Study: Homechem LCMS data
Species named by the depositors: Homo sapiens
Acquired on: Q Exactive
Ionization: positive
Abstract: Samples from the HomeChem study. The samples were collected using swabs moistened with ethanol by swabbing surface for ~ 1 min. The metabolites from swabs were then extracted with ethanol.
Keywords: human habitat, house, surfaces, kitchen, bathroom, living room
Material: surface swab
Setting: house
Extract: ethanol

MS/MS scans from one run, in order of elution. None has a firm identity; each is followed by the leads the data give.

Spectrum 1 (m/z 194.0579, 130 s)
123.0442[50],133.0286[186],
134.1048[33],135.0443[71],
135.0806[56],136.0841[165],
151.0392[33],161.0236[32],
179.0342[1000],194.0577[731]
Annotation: Probably not a sample metabolite as such: calcium adduct ion, CaC4H14N2O4+. Estimated probability 0.63.

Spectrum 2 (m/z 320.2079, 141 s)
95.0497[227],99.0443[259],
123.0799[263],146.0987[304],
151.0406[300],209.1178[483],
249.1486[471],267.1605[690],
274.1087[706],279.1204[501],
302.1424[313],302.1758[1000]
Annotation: Small ions: 99.0443 C5H7O2+, 95.0497 C6H7O+.

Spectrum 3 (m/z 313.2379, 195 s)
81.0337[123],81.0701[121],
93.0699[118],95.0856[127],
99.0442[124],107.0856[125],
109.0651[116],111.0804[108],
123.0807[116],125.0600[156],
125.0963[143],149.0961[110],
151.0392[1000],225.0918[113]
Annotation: C18H33O4+; most likely C18H32O4 as [M+H]+. No structure assigned. Estimated probability 0.77.

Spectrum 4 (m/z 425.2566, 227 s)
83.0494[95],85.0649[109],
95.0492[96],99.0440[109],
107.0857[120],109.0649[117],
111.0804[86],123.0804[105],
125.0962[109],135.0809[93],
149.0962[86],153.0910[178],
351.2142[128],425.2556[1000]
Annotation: Small ions: 109.0649 C7H9O+, 107.0857 C8H11+, 99.0440 C5H7O2+, 95.0492 C6H7O+, 85.0649 C5H9O+.

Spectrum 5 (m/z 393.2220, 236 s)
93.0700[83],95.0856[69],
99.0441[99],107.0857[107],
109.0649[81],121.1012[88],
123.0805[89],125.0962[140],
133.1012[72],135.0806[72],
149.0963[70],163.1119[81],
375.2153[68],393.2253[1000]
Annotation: Small ions: 163.1119 C11H15O+, 109.0649 C7H9O+, 107.0857 C8H11+, 99.0441 C5H7O2+, 93.0700 C7H9+. Formula candidates: C17H33N2O8+ (95% of fragment height); C21H33N2O3S+ (95% of fragment height).

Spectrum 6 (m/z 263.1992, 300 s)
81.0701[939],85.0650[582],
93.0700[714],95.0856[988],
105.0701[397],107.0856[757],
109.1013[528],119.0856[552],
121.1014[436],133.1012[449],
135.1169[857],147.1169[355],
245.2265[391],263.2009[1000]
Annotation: Small ions: 135.1169 C10H15+, 107.0856 C8H11+, 95.0856 C7H11+, 93.0700 C7H9+, 81.0701 C6H9+.

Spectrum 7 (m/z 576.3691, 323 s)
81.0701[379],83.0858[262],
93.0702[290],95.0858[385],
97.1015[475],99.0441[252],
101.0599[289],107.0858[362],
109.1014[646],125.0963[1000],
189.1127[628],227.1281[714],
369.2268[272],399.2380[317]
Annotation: Small ions: 109.1014 C8H13+, 107.0858 C8H11+, 97.1015 C7H13+, 95.0858 C7H11+, 81.0701 C6H9+.

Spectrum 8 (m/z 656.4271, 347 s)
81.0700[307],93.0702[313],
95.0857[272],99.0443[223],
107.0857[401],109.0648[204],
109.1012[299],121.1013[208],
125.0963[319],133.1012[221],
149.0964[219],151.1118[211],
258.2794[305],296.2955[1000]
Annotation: Small ions: 109.1012 C8H13+, 107.0857 C8H11+, 95.0857 C7H11+, 93.0702 C7H9+, 81.0700 C6H9+. Formula candidates: C33H64NNaO8P+ (100% of fragment height).

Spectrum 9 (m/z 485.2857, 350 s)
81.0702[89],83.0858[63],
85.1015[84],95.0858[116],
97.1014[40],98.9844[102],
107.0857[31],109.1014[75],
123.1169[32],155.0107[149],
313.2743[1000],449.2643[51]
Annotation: Small ions: 109.1014 C8H13+, 95.0858 C7H11+, 85.1015 C6H13+, 83.0858 C6H11+, 81.0702 C6H9+. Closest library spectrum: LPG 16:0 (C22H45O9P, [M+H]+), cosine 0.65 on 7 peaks; too weak to name it.

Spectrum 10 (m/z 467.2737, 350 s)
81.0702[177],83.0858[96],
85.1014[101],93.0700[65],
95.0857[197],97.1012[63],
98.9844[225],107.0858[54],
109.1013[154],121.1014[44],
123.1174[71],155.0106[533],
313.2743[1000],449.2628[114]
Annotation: Precursor loses H2O to 449.2628. Small ions: 109.1013 C8H13+, 95.0857 C7H11+, 85.1014 C6H13+, 83.0858 C6H11+, 81.0702 C6H9+. Formula candidates: C22H40N2NaO7+ (100% of fragment height). Top candidate: [M+Na]+ of C22H40N2O7.

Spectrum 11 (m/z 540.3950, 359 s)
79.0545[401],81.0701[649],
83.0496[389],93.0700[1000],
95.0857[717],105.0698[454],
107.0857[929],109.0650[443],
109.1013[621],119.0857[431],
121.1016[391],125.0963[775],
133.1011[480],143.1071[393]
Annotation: Small ions: 109.1013 C8H13+, 107.0857 C8H11+, 95.0857 C7H11+, 93.0700 C7H9+, 81.0701 C6H9+.

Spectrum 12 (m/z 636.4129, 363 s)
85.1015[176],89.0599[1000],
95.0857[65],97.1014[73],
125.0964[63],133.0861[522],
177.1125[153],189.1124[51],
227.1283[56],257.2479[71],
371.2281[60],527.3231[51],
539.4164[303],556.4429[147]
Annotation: Small ions: 133.0861 C6H13O3+, 97.1014 C7H13+, 95.0857 C7H11+, 89.0599 C4H9O2+, 85.1015 C6H13+. Formula candidates: C35H58NO9+ (94% of fragment height). Top candidate: [M+NH4]+ of C35H54O9.

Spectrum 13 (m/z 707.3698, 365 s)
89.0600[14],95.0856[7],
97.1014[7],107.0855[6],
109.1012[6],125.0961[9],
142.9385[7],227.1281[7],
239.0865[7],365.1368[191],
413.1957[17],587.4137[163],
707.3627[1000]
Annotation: Small ions: 89.0600 C4H9O2+. Formula candidates: C34H61O11P2+ (96% of fragment height).

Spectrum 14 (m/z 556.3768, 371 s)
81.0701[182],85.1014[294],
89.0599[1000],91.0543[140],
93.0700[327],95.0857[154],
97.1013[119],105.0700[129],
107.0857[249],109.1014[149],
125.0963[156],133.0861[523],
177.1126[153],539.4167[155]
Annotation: Small ions: 133.0861 C6H13O3+, 107.0857 C8H11+, 93.0700 C7H9+, 89.0599 C4H9O2+, 85.1014 C6H13+. Formula candidates: C30H55NO6P+ (95% of fragment height). Top candidate: [M+H]+ of C30H54NO6P.

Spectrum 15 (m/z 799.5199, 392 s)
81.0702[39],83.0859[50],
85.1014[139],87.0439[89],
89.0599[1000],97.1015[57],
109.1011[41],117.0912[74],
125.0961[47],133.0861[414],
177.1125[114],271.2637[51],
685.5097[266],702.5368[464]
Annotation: Small ions: 133.0861 C6H13O3+, 117.0912 C6H13O2+, 89.0599 C4H9O2+, 87.0439 C4H7O2+, 85.1014 C6H13+.

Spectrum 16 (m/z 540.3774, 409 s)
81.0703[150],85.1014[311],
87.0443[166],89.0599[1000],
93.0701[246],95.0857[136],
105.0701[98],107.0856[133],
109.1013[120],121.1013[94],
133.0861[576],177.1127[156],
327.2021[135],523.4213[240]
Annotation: Small ions: 133.0861 C6H13O3+, 93.0701 C7H9+, 89.0599 C4H9O2+, 87.0443 C4H7O2+, 85.1014 C6H13+. Formula candidates: C26H54NO10+ (94% of fragment height).

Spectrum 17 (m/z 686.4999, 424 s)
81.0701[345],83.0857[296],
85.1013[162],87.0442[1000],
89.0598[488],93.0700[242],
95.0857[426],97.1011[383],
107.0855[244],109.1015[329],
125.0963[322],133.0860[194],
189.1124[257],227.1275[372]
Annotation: Ion formula probably C41H68NO7+. Estimated probability 0.57.

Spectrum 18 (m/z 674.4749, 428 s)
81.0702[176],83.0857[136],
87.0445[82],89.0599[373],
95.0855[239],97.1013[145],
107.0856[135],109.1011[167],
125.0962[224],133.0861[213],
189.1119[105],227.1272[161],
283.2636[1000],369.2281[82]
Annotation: Small ions: 133.0861 C6H13O3+, 109.1011 C8H13+, 95.0855 C7H11+, 89.0599 C4H9O2+, 81.0702 C6H9+. Formula candidates: C36H69NO8P+ (100% of fragment height).

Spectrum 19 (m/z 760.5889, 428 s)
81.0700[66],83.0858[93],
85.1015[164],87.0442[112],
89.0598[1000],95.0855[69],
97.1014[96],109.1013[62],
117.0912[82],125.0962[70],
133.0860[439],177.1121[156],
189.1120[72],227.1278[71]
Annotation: Ion formula probably C42H83NO8P+. A better scan would help confirm this. Estimated probability 0.74.
Candidates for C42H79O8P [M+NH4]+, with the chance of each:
CCCCCCCCC=CCCCCCCCC(=O)OCC(COP(=O)(O)OCCC)OC(=O)CCCCCCCC=CCCCCCCCC (0.09)
CCCCCCCCCC=CCCCCCCCC(=O)OCC(COP(=O)(O)OC)OC(=O)CCCCCCCC=CCCCCCCCCC (0.06)
other (0.85)

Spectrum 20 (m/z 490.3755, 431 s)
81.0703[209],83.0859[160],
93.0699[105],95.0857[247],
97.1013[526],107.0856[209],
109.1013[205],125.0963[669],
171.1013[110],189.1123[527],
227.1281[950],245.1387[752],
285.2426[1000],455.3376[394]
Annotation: Precursor loses H2O + NH3 to 455.3376. Ion formula probably C26H52NO7+.

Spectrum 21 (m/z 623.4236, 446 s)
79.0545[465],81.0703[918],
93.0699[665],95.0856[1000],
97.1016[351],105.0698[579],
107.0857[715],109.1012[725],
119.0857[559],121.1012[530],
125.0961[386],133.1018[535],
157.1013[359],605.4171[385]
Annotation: Small ions: 109.1012 C8H13+, 107.0857 C8H11+, 95.0856 C7H11+, 93.0699 C7H9+, 81.0703 C6H9+.

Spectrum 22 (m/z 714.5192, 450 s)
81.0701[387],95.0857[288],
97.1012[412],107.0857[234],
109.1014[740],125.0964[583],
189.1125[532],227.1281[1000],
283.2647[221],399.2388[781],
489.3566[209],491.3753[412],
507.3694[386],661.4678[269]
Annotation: Ion formula probably C39H72NO10+.

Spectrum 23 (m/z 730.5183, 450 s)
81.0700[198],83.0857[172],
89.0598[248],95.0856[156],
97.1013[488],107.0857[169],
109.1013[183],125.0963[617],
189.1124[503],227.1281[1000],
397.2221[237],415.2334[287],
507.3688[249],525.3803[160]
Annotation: Small ions: 109.1013 C8H13+, 97.1013 C7H13+, 89.0598 C4H9O2+, 83.0857 C6H11+, 81.0700 C6H9+.

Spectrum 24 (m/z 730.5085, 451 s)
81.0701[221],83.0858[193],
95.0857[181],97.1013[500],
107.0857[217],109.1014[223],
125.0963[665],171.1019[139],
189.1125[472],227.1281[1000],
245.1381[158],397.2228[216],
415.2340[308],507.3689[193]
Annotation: Ion formula probably C39H72NO11+.

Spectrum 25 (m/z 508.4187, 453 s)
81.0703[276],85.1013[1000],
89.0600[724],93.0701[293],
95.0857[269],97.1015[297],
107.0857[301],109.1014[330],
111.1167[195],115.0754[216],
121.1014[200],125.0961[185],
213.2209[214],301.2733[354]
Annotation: Small ions: 109.1014 C8H13+, 107.0857 C8H11+, 97.1015 C7H13+, 89.0600 C4H9O2+, 85.1013 C6H13+.

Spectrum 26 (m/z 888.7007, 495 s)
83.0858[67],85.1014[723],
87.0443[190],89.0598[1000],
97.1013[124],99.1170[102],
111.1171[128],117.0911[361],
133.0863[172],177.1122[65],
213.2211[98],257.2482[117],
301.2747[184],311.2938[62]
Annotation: C46H98NO14+; most likely C46H94O14 as [M+NH4]+. No structure assigned. Estimated probability 0.78.

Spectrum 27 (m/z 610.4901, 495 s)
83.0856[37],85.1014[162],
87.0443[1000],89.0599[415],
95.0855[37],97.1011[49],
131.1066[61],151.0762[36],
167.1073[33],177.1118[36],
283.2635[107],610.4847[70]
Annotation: [M+NH4]+ of C32H64O9; a weak lead is CCCCCCCCCCCCCCCCCC(=O)OCCOCCOCCOCCOCCOCCOCCO or something close to it. A better scan would help confirm this. Estimated probability 0.62.
Candidates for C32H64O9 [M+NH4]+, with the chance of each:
CCCCCCCCCCCCCCCCCC(=O)OCCOCCOCCOCCOCCOCCOCCO (0.62)
other (0.38)

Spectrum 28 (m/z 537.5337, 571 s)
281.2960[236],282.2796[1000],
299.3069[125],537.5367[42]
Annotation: [M+H]+ of C34H68N2O2; probably N-[2-(hexadecanoylamino)ethyl]hexadecanamide, CCCCCCCCCCCCCCCC(=O)NCCNC(=O)CCCCCCCCCCCCCCC or a near isomer. Estimated probability 0.73.
Candidates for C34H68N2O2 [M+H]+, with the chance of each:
N-[2-(hexadecanoylamino)ethyl]hexadecanamide, CCCCCCCCCCCCCCCC(=O)NCCNC(=O)CCCCCCCCCCCCCCC (0.73)
2-hexyl-N-[2-(2-hexyldecanoylamino)ethyl]decanamide, CCCCCCCCC(CCCCCC)C(=O)NCCNC(=O)C(CCCCCC)CCCCCCCC (0.04)
other (0.23)
